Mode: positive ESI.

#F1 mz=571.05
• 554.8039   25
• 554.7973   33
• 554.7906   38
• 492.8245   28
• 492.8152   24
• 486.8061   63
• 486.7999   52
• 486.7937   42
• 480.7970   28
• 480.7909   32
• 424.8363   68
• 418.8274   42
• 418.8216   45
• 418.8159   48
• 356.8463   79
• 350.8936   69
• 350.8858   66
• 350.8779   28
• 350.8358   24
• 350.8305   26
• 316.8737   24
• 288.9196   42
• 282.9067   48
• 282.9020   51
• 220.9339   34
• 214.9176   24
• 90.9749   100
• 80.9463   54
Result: Reads as inorganic or metal-containing ion. (p = 0.80). RT = 106 s

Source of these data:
Organism listed for the study: Water
This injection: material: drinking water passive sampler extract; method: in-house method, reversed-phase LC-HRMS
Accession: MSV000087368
